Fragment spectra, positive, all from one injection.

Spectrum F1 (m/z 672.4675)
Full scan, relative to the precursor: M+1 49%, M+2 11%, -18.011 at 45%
95.0490 100 C6H7O+
109.0646 61 C7H9O+
123.1164 58
81.0697 55 C6H9+
109.1010 49 C8H13+
95.0853 34 C7H11+
151.0748 30 C9H11O2+
67.0541 28 C5H7+
69.0698 28 C5H9+
135.0802 24 C9H11O+
57.0699 23 C4H9+
55.0543 18 C4H7+
123.0800 17
71.0854 17 C5H11+
93.0698 17 C7H9+
79.0541 16 C6H7+
107.0854 15 C8H11+
85.0646 15 C5H9O+
What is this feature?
Ion formula probably C36H66NO10+. RT = 461 s Energy setting: 32.

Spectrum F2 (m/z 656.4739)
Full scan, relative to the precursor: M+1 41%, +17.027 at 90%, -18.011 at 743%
135.0801 100 C9H11O+
123.1166 96
109.1010 56 C8H13+
81.0698 48 C6H9+
95.0490 46 C6H7O+
95.0854 43 C7H11+
109.0646 36 C7H9O+
656.4784 36 C36H66NO9+ (precursor)
69.0698 35 C5H9+
67.0542 27 C5H7+
93.0697 27 C7H9+
107.0853 27 C8H11+
79.0541 25 C6H7+
123.0802 25
121.1010 25
57.0700 24 C4H9+
83.0854 21 C6H11+
151.0750 18 C9H11O2+
Best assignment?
Likely formula C36H62O9 ([M+NH4]+, ion C36H66NO9+). RT = 461 s Energy setting: 32.

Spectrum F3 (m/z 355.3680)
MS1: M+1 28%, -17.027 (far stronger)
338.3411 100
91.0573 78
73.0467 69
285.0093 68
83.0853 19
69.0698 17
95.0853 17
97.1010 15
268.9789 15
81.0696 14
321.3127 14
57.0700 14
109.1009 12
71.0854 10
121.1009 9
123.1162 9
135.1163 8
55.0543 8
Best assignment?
Likely formula C22H43NO ([M+NH4]+, ion C22H47N2O+). RT = 461 s Energy setting: 32.

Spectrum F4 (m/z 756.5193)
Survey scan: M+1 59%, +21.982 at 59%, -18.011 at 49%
184.0729 100 C5H15NO4P+
615.4990 63 C39H67O5+
756.5228 47 C41H75NO9P+ (precursor)
277.2157 23 C18H29O2+
81.0698 19 C6H9+
86.0962 18 C5H12N+
69.0698 18 C5H9+
95.0854 17 C7H11+
123.1165 16
67.0541 16 C5H7+
109.1010 14 C8H13+
597.4863 13
83.0854 11 C6H11+
124.9996 11 C2H6O4P+
93.0699 10 C7H9+
79.0541 10 C6H7+
57.0700 10 C4H9+
55.0544 9 C4H7+
What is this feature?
Ion formula probably C41H75NO9P+. This ion alone may not settle the call. RT = 462 s Energy setting: 32.

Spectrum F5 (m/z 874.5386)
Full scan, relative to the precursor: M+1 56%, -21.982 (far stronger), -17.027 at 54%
184.0728 100
874.5405 95 C50H78NNaO8P+ (precursor)
86.0963 47 C5H12N+
691.4677 30
146.9815 30 C2H5NaO4P+
597.4873 26
815.4633 18 C47H69NaO8P+ (C3H9N lost)
124.9995 13
67.0542 9 C5H7+
81.0697 8 C6H9+
95.0853 8 C7H11+
91.0541 7 C7H7+
93.0697 7 C7H9+
79.0541 7 C6H7+
71.0728 5
690.5178 4
105.0697 4 C8H9+
109.1011 4
Which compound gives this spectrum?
The ion is C50H78NNaO8P+. Class: Glycerophospholipids. A better scan would help confirm this. RT = 462 s Energy setting: 32.

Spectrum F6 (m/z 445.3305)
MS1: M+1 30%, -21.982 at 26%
149.0231 100 C8H5O3+
83.0854 58 C6H11+
85.1011 39 C6H13+
71.0854 37 C5H11+
57.0700 37 C4H9+
139.1479 22 C10H19+
167.0332 16 C8H7O4+
307.1903 16 C18H27O4+
69.0698 15 C5H9+
359.0281 12
91.0573 12
81.0698 11 C6H9+
73.0468 11
355.0691 10
97.1010 9 C7H13+
55.0543 9 C4H7+
139.0750 8 C8H11O2+
429.0866 7
Identity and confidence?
Likely formula C28H44O4 ([M+H]+, ion C28H45O4+). RT = 463 s Energy setting: 32.

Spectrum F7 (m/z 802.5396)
184.0728 100 C5H15NO4P+
86.0963 20 C5H12N+
784.5862 16
802.5391 12 C46H77NO8P+ (precursor)
124.9995 11 C2H6O4P+
60.0808 4 C3H10N+
Which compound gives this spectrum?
Likely formula C46H76NO8P ([M+H]+, ion C46H77NO8P+). Class: Glycerophospholipids. The spectrum may be mixed. RT = 466 s Energy setting: 32.

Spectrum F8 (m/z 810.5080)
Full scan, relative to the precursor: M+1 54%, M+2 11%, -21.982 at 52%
669.4828 100
184.0728 52 C5H15NO4P+
91.0541 27 C7H7+
67.0542 20 C5H7+
79.0541 20 C6H7+
93.0698 18 C7H9+
81.0698 15 C6H9+
131.0852 14 C10H11+
105.0697 14 C8H9+
95.0854 11 C7H11+
119.0852 11 C9H11+
385.2733 11
117.0696 11 C9H9+
86.0962 11 C5H12N+
670.4882 8
145.1009 8 C11H13+
107.0853 7 C8H11+
124.9994 7 C2H6O4P+
Best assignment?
The ion is C47H73NO8P+. Class: Glycerophospholipids. RT = 467 s Energy setting: 32.

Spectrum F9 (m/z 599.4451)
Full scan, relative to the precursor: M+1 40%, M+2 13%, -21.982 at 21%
469.3812 100
581.4344 37 C33H61N2O4S+ (H2O lost)
149.0741 34 C5H13N2OS+
392.3516 16 C25H46NO2+
102.0370 11 C4H8NS+
132.0474 10 C5H10NOS+
72.0443 10 C3H6NO+
78.0371 7 C2H8NS+
350.3421 7 C23H44NO+
261.1264 7
95.0854 6 C7H11+
69.0698 6 C5H9+
131.0635 6 C5H11N2S+
81.0698 5 C6H9+
375.3251 5 C25H43O2+
321.3154 4 C22H41O+
83.0854 4 C6H11+
97.1012 4 C7H13+
What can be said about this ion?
Likely formula C33H62N2O5S ([M+H]+, ion C33H63N2O5S+). Class: Fatty Acyls. RT = 471 s Energy setting: 32.
Possible structures for C33H62N2O5S [M+H]+ (probability): CCCCCCCCC=CCCCCCCCCCCCC(=O)SCCNC(=O)CCNC(=O)C(O)C(C)(C)CO (in silico) 0.19; something else 0.81

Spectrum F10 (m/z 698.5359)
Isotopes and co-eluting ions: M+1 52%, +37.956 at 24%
337.2732 100 C21H37O3+
681.4543 37
81.0698 34 C6H9+
67.0542 32 C5H7+
95.0854 28 C7H11+
663.5048 20
69.0698 20 C5H9+
109.1011 20 C8H13+
309.2204 17 C22H29O+
91.0540 17 C7H7+
93.0698 16 C7H9+
184.0729 14 C9H12O4+•
55.0543 13 C4H7+
79.0542 13 C6H7+
83.0854 13 C6H11+
107.0852 11 C8H11+
57.0699 10 C4H9+
121.1009 10
Identity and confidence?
Ion formula probably C43H72NO6+. RT = 472 s Energy setting: 32.

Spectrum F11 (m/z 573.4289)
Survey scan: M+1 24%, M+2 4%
443.3654 100
555.4196 43 C31H59N2O4S+ (H2O lost)
149.0740 32 C5H13N2OS+
366.3365 27 C23H44NO2+
109.1010 13 C8H13+
102.0371 11 C4H8NS+
72.0443 10 C3H6NO+
95.0853 10 C7H11+
132.0475 10 C5H10NOS+
81.0698 10 C6H9+
57.0700 9 C4H9+
83.0854 9 C6H11+
299.2008 8 C20H27O2+
95.0491 8 C6H7O+
71.0854 8 C5H11+
78.0371 8 C2H8NS+
69.0698 8 C5H9+
317.2109 7
Which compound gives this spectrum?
Likely formula C31H60N2O5S ([M+H]+, ion C31H61N2O5S+). Class: Fatty Acyls. RT = 473 s Energy setting: 32.
Possible structures for C31H60N2O5S [M+H]+ (probability): CCCCCCCCCCCCCCCCCCCC(=O)SCCNC(=O)CCNC(=O)C(O)C(C)(C)CO (in silico) 0.21; something else 0.79

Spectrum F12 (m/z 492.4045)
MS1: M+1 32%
57.0700 100 C4H9+
85.1011 98 C6H13+
71.0854 92 C5H11+
437.1874 71
381.1236 62
339.0774 52
447.3438 42 C28H47O4+ (C2H7N lost)
149.0229 35 C8H5O3+
327.0784 31
141.1634 28 C10H21+
109.1012 24 C8H13+
289.1791 22
69.0697 21 C5H9+
99.1169 21 C7H15+
95.0855 19 C7H11+
123.1167 17
97.1010 14 C7H13+
81.0697 14 C6H9+
What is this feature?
Ion formula probably C30H54NO4+. RT = 476 s Energy setting: 32.

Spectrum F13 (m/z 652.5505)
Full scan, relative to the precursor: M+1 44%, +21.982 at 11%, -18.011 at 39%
617.5146 100 C39H69O5+ (H2O + NH3 lost)
339.2889 88 C21H39O3+
335.2578 61 C21H35O3+
81.0698 56 C6H9+
95.0854 50 C7H11+
123.1165 45
261.2210 44 C18H29O+
67.0542 40 C5H7+
599.5002 39 C39H67O4+ (2 H2O + NH3 lost)
93.0698 34 C7H9+
69.0698 33 C5H9+
109.1010 32 C8H13+
121.1009 26
337.2734 26 C21H37O3+
107.0853 24 C8H11+
83.0854 22 C6H11+
79.0541 20 C6H7+
55.0544 19 C4H7+
Best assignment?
Ion formula probably C39H74NO6+. RT = 480 s Energy setting: 32.

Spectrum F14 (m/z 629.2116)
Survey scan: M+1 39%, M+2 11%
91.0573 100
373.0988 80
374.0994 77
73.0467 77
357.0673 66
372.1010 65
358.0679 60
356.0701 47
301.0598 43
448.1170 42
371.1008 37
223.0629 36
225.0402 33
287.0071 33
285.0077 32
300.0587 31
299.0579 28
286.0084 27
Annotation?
Not annotated. RT = 481 s Energy setting: 32.

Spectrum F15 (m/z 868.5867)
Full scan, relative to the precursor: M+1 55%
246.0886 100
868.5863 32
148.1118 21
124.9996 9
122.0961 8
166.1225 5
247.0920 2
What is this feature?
Low-mass fragments fit 148.1118 C10H14N+, 122.0961 C8H12N+. RT = 496 s Energy setting: 32.

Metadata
Organism: Mus musculus
Acquired on: Thermo Q Exactive HF hybrid Orbitrap
Run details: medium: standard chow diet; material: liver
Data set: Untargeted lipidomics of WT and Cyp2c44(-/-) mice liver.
